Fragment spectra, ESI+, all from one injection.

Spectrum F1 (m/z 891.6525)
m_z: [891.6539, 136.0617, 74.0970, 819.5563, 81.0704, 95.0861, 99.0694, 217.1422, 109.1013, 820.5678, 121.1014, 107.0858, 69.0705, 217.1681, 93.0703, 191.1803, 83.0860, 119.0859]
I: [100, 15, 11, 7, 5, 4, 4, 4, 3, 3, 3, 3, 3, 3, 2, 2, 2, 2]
assignment: ["precursor", null, null, null, "C6H9+", "C7H11+", null, null, "C8H13+", "C45H81NaO11+•", null, "C8H11+", "C5H9+", null, "C7H9+", "C14H23+", "C6H11+", "C9H11+"]
Result: Tentative composition C50H92NaO11+. This ion alone may not settle the call. Elutes at 813 s.

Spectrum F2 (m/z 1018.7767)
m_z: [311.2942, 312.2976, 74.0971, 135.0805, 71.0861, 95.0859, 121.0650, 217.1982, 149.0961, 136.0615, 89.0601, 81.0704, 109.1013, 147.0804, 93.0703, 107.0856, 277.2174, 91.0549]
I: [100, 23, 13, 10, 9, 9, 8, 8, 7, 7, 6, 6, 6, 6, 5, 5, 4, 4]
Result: Fragments with one fitting formula: 149.0961 C10H13O+, 147.0804 C10H11O+, 135.0805 C9H11O+, 121.0650 C8H9O+, 109.1013 C8H13+, 95.0859 C7H11+, 89.0601 C4H9O2+, 81.0704 C6H9+, 71.0861 C5H11+. No formula scored well. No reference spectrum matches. Elutes at 812 s.

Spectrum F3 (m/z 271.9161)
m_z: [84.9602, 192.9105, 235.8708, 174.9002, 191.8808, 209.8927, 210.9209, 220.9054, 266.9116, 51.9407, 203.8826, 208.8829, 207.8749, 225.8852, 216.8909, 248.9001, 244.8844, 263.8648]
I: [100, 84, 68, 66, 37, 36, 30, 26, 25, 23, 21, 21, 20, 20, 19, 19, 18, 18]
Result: Reads as inorganic or metal-containing ion. Elutes at 824 s.

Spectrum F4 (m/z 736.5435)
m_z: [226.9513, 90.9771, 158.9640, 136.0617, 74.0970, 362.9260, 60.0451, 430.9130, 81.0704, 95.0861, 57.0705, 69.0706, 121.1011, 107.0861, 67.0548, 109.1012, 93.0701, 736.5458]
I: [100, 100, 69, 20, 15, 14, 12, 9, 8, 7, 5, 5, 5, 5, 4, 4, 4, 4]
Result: Fragments with one fitting formula: 95.0861 C7H11+, 81.0704 C6H9+, 74.0970 C4H12N+. No formula scored well. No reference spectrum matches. Elutes at 815 s.

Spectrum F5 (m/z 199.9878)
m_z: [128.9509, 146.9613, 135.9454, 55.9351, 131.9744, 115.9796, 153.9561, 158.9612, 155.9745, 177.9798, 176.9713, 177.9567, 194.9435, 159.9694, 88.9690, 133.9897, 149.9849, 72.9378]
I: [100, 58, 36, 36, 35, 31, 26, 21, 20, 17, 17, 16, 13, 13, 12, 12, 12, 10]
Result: Reads as inorganic or metal-containing ion. Elutes at 826 s.

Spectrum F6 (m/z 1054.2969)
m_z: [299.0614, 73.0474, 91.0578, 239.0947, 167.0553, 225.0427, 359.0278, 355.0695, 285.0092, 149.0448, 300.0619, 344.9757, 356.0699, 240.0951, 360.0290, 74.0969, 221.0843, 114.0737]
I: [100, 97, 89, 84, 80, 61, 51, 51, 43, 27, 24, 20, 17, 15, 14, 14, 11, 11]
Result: Reads as siloxane background ion. Elutes at 812 s.

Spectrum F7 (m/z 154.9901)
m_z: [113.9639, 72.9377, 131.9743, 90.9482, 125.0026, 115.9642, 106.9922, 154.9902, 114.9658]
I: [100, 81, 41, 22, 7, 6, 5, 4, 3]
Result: Reads as inorganic or metal-containing ion. Elutes at 824 s.

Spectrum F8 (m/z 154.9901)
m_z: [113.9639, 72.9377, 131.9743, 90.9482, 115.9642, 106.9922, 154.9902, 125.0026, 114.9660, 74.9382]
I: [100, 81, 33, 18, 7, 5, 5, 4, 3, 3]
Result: Reads as inorganic or metal-containing ion. Elutes at 818 s.

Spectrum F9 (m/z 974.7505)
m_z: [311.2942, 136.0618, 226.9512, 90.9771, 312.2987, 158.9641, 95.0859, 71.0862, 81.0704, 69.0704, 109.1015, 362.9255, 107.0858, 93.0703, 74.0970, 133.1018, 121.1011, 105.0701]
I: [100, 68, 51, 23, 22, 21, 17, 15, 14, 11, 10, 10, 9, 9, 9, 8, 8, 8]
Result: Fragments with one fitting formula: 109.1015 C8H13+, 107.0858 C8H11+, 105.0701 C8H9+, 95.0859 C7H11+, 93.0703 C7H9+, 81.0704 C6H9+. No formula scored well. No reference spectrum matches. Elutes at 814 s.

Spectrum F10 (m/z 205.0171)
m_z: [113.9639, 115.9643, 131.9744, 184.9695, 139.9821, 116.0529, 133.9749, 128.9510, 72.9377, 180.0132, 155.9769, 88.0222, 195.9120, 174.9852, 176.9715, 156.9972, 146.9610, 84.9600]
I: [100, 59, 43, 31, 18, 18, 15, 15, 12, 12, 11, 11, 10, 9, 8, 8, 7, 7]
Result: Reads as inorganic or metal-containing ion. Elutes at 824 s.

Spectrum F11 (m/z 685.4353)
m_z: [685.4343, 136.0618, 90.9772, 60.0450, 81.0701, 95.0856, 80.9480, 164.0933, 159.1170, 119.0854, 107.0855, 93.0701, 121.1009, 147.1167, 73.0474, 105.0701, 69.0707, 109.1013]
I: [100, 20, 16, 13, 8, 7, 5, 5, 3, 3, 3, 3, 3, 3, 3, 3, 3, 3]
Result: Composition C42H63NaO4P+; not identified further. This ion alone may not settle the call. Elutes at 817 s.

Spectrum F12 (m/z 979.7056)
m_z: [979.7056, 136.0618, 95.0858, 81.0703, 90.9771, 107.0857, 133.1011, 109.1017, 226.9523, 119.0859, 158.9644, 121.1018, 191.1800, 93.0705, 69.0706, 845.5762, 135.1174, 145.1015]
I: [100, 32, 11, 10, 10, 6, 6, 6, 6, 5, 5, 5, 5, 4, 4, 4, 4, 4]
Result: Fragments with one fitting formula: 119.0859 C9H11+, 109.1017 C8H13+, 107.0857 C8H11+, 95.0858 C7H11+, 81.0703 C6H9+. No formula scored well. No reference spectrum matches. Elutes at 814 s.

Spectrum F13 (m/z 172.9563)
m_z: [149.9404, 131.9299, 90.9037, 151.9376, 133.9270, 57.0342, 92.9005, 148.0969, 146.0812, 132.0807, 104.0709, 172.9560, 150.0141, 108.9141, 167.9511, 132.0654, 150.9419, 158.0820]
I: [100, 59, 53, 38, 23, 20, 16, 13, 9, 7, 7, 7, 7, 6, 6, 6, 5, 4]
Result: Reads as inorganic or metal-containing ion. Elutes at 826 s.

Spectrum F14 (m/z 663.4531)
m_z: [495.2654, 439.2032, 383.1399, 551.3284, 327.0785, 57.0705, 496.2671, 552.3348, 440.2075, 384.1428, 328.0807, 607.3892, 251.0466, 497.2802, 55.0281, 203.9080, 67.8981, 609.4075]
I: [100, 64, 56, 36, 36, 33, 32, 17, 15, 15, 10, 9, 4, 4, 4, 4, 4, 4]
assignment: ["C30H40O4P+ (loss of C12H24)", "C26H32O4P+", null, "C34H48O4P+ (loss of C8H16)", "C18H16O4P+", "C4H9+ (piece *C(C)(C)C)", null, null, null, null, null, null, "C12H12O4P+", null, null, null, null, null]
Result: [M+H]+ of C42H63O4P, probably Tris(2,4-di-tert-butylphenyl)phosphate, CC(C)(C)c1ccc(OP(=O)(Oc2ccc(C(C)(C)C)cc2C(C)(C)C)Oc2ccc(C(C)(C)C)cc2C(C)(C)C)c(C(C)(C)C)c1. Elutes at 825 s.
Structure candidates for C42H63O4P [M+H]+, most likely first: Tris(2,4-di-tert-butylphenyl)phosphate, CC(C)(C)c1ccc(OP(=O)(Oc2ccc(C(C)(C)C)cc2C(C)(C)C)Oc2ccc(C(C)(C)C)cc2C(C)(C)C)c(C(C)(C)C)c1, p=0.81; something else, p=0.19

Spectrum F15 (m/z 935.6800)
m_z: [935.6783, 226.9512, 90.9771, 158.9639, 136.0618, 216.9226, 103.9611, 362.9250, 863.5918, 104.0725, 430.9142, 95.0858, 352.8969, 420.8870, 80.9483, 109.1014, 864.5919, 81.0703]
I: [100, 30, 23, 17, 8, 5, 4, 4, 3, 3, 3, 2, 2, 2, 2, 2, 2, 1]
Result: Fragments with one fitting formula: 109.1014 C8H13+, 95.0858 C7H11+. No formula scored well. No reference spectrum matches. Elutes at 815 s.

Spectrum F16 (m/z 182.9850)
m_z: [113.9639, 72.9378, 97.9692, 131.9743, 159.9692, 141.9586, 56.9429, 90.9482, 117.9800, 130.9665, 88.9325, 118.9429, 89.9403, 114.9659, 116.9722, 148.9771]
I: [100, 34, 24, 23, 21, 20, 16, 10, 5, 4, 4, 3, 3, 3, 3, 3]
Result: Reads as inorganic or metal-containing ion. Elutes at 823 s.

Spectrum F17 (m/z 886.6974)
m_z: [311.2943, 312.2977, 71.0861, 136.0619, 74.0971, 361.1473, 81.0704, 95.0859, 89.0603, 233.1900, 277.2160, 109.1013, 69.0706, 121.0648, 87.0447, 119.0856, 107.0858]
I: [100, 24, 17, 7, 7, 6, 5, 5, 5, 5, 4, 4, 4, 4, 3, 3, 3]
assignment: ["C20H39O2+", null, "C5H11+", null, null, null, "C6H9+", "C7H11+", null, "C16H25O+", "C18H29O2+", null, null, null, null, null, null]
Result: [M+NH4]+ of C50H92O11; a weak lead is CCCCCCCCCCCCCCCCCC(=O)OCCOCCOCCOCCOCCOCCOCCOCCOCCOc1ccc(CCCCCCCC)cc1 or something close to it. Elutes at 813 s.
Structure candidates for C50H92O11 [M+NH4]+, most likely first: CCCCCCCCCCCCCCCCCC(=O)OCCOCCOCCOCCOCCOCCOCCOCCOCCOc1ccc(CCCCCCCC)cc1, p=0.42; something else, p=0.58

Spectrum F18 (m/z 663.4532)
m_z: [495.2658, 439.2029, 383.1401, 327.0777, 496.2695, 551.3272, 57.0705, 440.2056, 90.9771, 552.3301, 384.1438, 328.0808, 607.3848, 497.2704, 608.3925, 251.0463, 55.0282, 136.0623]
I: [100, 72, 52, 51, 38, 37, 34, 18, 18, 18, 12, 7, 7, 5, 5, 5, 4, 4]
assignment: ["C30H40O4P+ (loss of C12H24)", "C26H32O4P+", "C22H24O4P+", "C18H16O4P+", null, null, "C4H9+", null, null, null, null, null, null, null, null, "C12H12O4P+", null, null]
Result: Likely Tris(2,4-di-tert-butylphenyl)phosphate, CC(C)(C)c1ccc(OP(=O)(Oc2ccc(C(C)(C)C)cc2C(C)(C)C)Oc2ccc(C(C)(C)C)cc2C(C)(C)C)c(C(C)(C)C)c1 or a close isomer (C42H63O4P, [M+H]+). Elutes at 819 s.
Structure candidates for C42H63O4P [M+H]+, most likely first: Tris(2,4-di-tert-butylphenyl)phosphate, CC(C)(C)c1ccc(OP(=O)(Oc2ccc(C(C)(C)C)cc2C(C)(C)C)Oc2ccc(C(C)(C)C)cc2C(C)(C)C)c(C(C)(C)C)c1, p=0.45; something else, p=0.55

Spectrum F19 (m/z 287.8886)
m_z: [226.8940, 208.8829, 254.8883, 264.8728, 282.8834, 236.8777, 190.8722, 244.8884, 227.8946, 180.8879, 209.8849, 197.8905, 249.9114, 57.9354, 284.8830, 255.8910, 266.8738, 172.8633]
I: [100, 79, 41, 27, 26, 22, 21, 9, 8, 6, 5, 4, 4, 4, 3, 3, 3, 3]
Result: Reads as inorganic or metal-containing ion. Elutes at 824 s.

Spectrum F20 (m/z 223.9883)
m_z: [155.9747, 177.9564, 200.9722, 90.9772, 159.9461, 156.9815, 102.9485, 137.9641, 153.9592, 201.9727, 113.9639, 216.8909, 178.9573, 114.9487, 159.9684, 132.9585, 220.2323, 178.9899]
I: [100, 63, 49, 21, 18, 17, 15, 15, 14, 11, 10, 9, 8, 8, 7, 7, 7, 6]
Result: Reads as inorganic or metal-containing ion. Elutes at 824 s.

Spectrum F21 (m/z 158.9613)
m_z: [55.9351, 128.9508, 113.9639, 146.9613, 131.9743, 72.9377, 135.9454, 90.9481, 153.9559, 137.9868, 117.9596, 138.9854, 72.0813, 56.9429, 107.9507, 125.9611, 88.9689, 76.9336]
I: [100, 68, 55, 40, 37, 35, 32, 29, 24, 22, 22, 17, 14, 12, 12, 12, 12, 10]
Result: Reads as inorganic or metal-containing ion. Elutes at 822 s.

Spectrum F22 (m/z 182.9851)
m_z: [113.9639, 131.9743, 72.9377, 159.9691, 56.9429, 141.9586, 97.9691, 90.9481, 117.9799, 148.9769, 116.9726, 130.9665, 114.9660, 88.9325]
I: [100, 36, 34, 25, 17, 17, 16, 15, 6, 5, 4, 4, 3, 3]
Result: Reads as inorganic or metal-containing ion. Elutes at 828 s.

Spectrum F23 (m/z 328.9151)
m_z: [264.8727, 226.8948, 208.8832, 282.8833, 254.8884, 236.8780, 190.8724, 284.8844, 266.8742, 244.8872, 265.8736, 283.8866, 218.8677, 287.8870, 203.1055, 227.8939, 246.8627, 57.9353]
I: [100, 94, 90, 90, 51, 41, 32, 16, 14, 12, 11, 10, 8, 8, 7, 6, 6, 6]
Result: Reads as inorganic or metal-containing ion. Elutes at 823 s.

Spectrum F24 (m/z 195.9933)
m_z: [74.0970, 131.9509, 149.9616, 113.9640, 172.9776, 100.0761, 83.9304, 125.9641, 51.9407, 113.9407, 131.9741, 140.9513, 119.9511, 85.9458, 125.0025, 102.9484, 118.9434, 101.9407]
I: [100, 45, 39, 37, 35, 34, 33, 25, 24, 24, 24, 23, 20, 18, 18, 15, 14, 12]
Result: Reads as inorganic or metal-containing ion. Elutes at 825 s.

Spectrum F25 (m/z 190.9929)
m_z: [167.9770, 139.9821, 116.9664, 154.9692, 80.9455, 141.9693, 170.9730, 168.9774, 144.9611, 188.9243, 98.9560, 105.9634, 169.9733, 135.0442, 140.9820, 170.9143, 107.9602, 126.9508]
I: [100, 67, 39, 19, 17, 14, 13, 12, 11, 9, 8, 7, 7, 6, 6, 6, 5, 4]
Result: Reads as inorganic or metal-containing ion. Elutes at 828 s.

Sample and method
Source given for the study: environmental samples
Instrument: Q Exactive HF
Preparation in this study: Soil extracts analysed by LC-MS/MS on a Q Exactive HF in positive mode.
This injection: method: positive mode LC-MS/MS, Q Exactive HF; setting: forest; material: forest soil
Project: Tuebingen Forest Soil Meta-Metabolome
Tags: Soil, Meta-Metabolome
MassIVE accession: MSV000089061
